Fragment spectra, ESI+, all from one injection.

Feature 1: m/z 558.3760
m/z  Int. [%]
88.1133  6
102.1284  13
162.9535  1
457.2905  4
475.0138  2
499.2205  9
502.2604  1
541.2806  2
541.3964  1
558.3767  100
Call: By mass alone: 102.1284 C6H16N+. Elutes at 1.1 min.

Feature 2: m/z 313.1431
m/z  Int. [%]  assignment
91.0554  80
149.0232  100  C8H5O3+ (loss of C11H16O)
205.0854  30  C12H13O3+ (loss of C7H8O)
239.0688  4  C15H11O3+ (loss of C4H10O)
313.1428  39  C19H21O4+ (precursor)
Call: [M+H]+ of C19H20O4; probably Benzyl butyl phthalate, CCCCOC(=O)c1ccccc1C(=O)OCc1ccccc1 or a near isomer. Class: Benzene and substituted derivatives. Elutes at 1.0 min.
Candidates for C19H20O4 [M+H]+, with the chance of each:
  Benzyl butyl phthalate, CCCCOC(=O)c1ccccc1C(=O)OCc1ccccc1, p=0.45
  none of these, p=0.55

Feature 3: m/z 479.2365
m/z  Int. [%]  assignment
88.1145  1
419.1820  24  C24H28NaO5+ (loss of C3H8O)
434.1954  1
435.2582  1
438.1955  1
443.3595  1
461.3492  1
462.3180  1
477.7108  1
479.2383  100  C27H36NaO6+ (precursor)
Call: Tentative composition C27H36NaO6+. A better scan would help confirm this. Elutes at 1.0 min.

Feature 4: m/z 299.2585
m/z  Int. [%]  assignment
57.0724  9
81.0713  11
130.9380  26
133.1044  12
187.0000  32
198.0932  10
245.2269  15  C18H29+ (loss of 3 H2O)
263.2387  27  C18H31O+ (loss of 2 H2O)
281.2474  100  C18H33O2+ (loss of H2O)
299.2569  60  C18H35O3+ (precursor)
Call: Tentative composition C18H35O3+. A better scan would help confirm this. Elutes at 1.1 min.
Candidates, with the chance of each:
  FA 18:1+1O, CCCCCCCCC1OC1CCCCCCCC(=O)O as [M+H]+, p=0.18
  10-Oxooctadecanoic acid, CCCCCCCCC(=O)CCCCCCCCC(=O)O as [M+H]+, p=0.05
  9,10-Dihydroxystearic acid, CCCCCCCCC(O)C(O)CCCCCCCC(=O)O as [M+H-H2O]+, p=0.03
  none of these, p=0.74

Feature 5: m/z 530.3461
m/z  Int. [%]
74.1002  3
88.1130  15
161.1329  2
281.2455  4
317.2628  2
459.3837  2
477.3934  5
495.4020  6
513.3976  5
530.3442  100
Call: By mass alone: 161.1329 C12H17+, 88.1130 C5H14N+. Elutes at 1.1 min.

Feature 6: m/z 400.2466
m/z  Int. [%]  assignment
88.1132  100  C5H14N+
119.0865  6  C9H11+
133.0643  24  C9H9O+
159.1162  10  C12H15+
169.0999  4
187.1112  17  C13H15O+
233.1168  32  C14H17O3+ (loss of C8H18NNaO)
337.1816  5
383.1874  9
400.2477  50  C22H35NNaO4+ (precursor)
Call: Tentative composition C22H35NNaO4+. This ion alone may not settle the call. Elutes at 1.0 min.

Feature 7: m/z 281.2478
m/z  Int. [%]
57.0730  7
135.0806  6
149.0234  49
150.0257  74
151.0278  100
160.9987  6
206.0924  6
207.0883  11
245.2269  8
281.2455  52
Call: Composition C18H33O2+; not identified further. A better scan would help confirm this. Some main peaks are unassigned, so the spectrum may be mixed. Elutes at 1.0 min.

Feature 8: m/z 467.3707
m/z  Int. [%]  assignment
347.1487  23
389.3544  12
395.3409  15
403.3620  19
407.1694  21
413.3350  23
413.3555  14
431.3519  67  C28H47O3+ (loss of 2 H2O)
449.3650  100  C28H49O4+ (loss of H2O)
467.3729  100  C28H51O5+ (precursor)
Call: Tentative composition C28H51O5+. A better scan would help confirm this. Elutes at 1.1 min.

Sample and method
Organism or sample type: Homo sapiens
Clinical group: healthy control
Method: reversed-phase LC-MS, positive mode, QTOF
Treatment: peak exercise
Material: plasma
Title: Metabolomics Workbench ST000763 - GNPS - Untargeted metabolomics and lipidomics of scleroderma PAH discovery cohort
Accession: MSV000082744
